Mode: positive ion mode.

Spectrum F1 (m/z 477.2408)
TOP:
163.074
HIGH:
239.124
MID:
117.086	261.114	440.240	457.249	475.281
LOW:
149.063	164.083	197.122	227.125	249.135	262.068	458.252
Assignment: Likely formula C13H18O4 ([2M+H]+, ion C26H37O8+). This ion alone may not settle the call. Confidence 0.79. Elutes at 4.0 min.
Peak assignments: 163.074 C10H11O2+ | 227.125 C12H19O4+ | 249.135 C11H21O6+ | 261.114 C15H17O4+

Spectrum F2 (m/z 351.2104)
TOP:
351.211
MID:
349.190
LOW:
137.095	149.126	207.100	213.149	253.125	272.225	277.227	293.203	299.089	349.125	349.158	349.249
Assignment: Ion formula probably C18H32NaO5+. This ion alone may not settle the call. Elutes at 4.3 min.

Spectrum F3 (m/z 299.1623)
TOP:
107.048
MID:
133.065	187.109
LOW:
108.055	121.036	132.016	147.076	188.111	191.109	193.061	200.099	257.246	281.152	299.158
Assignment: Likely formula C19H22O3 ([M+H]+, ion C19H23O3+). A better scan would help confirm this. Confidence 0.74. Elutes at 3.1 min.
Peak assignments: 107.048 C7H7O+ | 133.065 C9H9O+ | 281.152 C19H21O2+ (H2O lost)

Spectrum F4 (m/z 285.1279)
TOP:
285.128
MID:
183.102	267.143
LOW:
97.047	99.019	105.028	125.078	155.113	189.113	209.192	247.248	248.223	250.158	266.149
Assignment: Ion formula probably C12H22NaO6+. This ion alone may not settle the call. Elutes at 2.9 min.

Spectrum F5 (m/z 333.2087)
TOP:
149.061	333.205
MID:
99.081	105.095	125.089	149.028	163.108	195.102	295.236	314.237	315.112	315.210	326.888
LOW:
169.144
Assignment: Ion formula probably C20H29O4+. A better scan would help confirm this. Elutes at 5.1 min.

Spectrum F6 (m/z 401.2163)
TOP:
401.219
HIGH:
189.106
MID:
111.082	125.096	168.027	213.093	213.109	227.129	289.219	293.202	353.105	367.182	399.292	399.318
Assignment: Ion formula probably C20H33O8+. This ion alone may not settle the call. Elutes at 4.1 min.

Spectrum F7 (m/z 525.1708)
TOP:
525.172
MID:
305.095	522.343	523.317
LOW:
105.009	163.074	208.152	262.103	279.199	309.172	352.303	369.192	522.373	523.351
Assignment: Ion formula probably C26H30NaO10+. This ion alone may not settle the call. Elutes at 5.6 min.

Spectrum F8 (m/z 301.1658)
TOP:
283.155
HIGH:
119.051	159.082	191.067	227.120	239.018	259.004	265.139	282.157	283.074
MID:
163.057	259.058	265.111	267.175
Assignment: Precursor loses H2O to 283.155. Elutes at 3.5 min.

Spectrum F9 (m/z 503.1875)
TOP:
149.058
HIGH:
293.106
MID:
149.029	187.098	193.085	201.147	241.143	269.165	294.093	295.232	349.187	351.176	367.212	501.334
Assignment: Likely formula C26H30O10 ([M+H]+, ion C26H31O10+). A better scan would help confirm this. Confidence 0.90. Elutes at 5.6 min.
Possible structures for C26H30O10 [M+H]+ (probability): 0.18 O=C(CCC(=O)OCCOCCOC(=O)c1ccccc1)OCCOCCOC(=O)c1ccccc1 (in silico) | 0.82 none of these
Peak assignments: 149.058 C9H9O2+ | 187.098 C9H15O4+ | 193.085 C11H13O3+ | 201.147 C11H21O3+ | 241.143 C13H21O4+

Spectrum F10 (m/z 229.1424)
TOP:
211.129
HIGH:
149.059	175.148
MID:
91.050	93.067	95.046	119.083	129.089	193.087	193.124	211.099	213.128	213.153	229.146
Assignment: Ion formula probably C12H21O4+. A better scan would help confirm this. Elutes at 4.4 min.

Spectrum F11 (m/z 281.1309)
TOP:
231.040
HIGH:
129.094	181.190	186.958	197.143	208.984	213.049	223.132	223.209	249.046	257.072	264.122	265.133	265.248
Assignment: No annotation. Elutes at 2.6 min.

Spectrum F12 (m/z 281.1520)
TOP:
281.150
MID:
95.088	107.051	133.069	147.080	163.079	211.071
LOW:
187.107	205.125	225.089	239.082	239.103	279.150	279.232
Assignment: Precursor loses C4H8 to 225.089. Elutes at 4.6 min.

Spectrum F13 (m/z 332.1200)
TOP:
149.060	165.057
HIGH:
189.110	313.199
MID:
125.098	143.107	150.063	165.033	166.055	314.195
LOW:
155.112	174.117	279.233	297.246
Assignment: Ion formula probably C18H19O6+. The selected precursor is its M+1 isotope peak. Elutes at 4.7 min.

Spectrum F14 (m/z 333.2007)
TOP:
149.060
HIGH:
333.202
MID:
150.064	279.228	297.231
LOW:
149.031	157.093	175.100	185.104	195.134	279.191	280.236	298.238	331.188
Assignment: Ion formula probably C20H29O4+. A better scan would help confirm this. Confidence 0.77. Elutes at 4.9 min.
Peak assignments: 149.060 C9H9O2+ | 333.202 C20H29O4+ precursor

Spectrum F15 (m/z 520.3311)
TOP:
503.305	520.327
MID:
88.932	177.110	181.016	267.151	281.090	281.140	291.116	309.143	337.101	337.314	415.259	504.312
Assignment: Ion formula probably C22H50NO12+. A better scan would help confirm this. Elutes at 2.8 min.

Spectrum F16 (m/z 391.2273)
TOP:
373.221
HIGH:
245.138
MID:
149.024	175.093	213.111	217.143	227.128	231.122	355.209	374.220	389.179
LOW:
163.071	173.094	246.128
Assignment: Precursor loses 2 H2O to 355.209. Elutes at 3.9 min.

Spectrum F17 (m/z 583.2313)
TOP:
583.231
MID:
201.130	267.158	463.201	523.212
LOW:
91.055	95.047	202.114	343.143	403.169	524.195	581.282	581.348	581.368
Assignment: Precursor loses C2H4O2 to 523.212, C6H12O6 to 403.169. Elutes at 4.5 min.

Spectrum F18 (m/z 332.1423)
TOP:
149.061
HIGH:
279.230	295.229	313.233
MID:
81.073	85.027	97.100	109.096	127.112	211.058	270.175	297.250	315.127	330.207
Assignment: Ion formula probably C13H22N3O7+. The call may need more than this one scan. Elutes at 5.2 min.

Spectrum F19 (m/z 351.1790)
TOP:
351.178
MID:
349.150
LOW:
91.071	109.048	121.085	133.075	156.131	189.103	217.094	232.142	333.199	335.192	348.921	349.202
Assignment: By mass alone: 121.085 C5H13O3+, 109.048 C3H9O4+. Elutes at 3.2 min.

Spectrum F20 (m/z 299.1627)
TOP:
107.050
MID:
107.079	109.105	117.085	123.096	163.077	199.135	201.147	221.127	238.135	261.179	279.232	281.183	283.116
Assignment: Ion formula probably C19H23O3+. Elutes at 4.6 min.

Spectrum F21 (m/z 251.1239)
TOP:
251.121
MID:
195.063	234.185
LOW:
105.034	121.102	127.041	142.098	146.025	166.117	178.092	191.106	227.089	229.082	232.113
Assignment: Precursor loses C4H8 to 195.063. By mass alone: 121.102 C9H13+. Elutes at 3.8 min.

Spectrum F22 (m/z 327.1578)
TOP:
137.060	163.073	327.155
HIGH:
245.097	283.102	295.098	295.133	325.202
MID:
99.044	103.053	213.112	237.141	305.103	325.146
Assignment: Ion formula probably C20H23O4+. Much of the strong signal is not assigned to this ion. Elutes at 3.0 min.

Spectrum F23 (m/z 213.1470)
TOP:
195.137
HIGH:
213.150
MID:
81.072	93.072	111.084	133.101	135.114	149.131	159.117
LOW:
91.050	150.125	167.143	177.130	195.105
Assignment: Likely formula C12H20O3 ([M+H]+, ion C12H21O3+). A better scan would help confirm this. Confidence 0.92. Elutes at 4.2 min.
Peak assignments: 93.072 C7H9+ | 133.101 C10H13+ (C2H8O3 lost) | 149.131 C11H17+ (CH2O2 + H2O lost) | 159.117 C12H15+ (3 H2O lost) | 167.143 C11H19O+ (CH2O2 lost) | 195.137 C12H19O2+ (H2O lost) | 213.150 C12H21O3+ precursor

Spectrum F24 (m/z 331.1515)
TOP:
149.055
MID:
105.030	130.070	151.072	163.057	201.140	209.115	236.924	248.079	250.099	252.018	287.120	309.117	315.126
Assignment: Ion formula probably C19H23O5+. A better scan would help confirm this. Much of the strong signal is not assigned to this ion. Elutes at 2.7 min.

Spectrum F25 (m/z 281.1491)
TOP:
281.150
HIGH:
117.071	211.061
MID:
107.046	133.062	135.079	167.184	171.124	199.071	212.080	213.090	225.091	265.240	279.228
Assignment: Candidate ion formulas, none certain: C14H21N2O4+ (score 0.09, explains 48%). Precursor loses C5H8 to 213.090. Elutes at 4.5 min.

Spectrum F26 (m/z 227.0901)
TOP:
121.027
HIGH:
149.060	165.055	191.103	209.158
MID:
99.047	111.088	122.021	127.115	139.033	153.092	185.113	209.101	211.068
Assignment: Candidate ion formulas, none certain: C11H15O5+ (score 0.21, explains 40%). Precursor loses C2H2O3 to 153.092. Elutes at 3.5 min.

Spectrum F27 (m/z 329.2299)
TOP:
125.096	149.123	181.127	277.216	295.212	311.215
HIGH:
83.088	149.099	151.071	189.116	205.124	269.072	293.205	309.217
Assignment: Ion formula probably C18H33O5+. A better scan would help confirm this. Much of the strong signal is not assigned to this ion. Elutes at 5.3 min.

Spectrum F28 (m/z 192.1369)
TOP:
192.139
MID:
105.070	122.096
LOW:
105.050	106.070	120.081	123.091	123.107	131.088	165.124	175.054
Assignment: Likely formula C12H17NO ([M+H]+, ion C12H18NO+). A better scan would help confirm this. Confidence 0.92. Elutes at 3.8 min.
Possible structures for C12H17NO [M+H]+ (probability): 0.09 N-Phenethylisobutyramide, CC(C)C(=O)NCCc1ccccc1 | 0.03 C4 0 N-Acyl 2-phenylethylamine, CCCC(=O)NCCc1ccccc1 | 0.88 none of these
Peak assignments: 105.070 C8H9+ (C4H9NO lost) | 120.081 C8H10N+ (C4H8O lost) | 122.096 C8H12N+ (C4H6O lost) | 192.139 C12H18NO+ precursor

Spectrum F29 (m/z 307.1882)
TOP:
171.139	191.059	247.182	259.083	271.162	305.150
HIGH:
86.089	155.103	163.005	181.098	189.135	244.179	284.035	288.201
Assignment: Ion formula probably C16H28NaO4+. This ion alone may not settle the call. Elutes at 4.5 min.

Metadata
Source given for the study: environmental samples
MS platform: maXis
Sample: material: soil swab near human cadaver; method: reverse phase C18, positive ESI, maXis II; treatment: cadaver decomposition; setting: semi-arid steppe facility
Study: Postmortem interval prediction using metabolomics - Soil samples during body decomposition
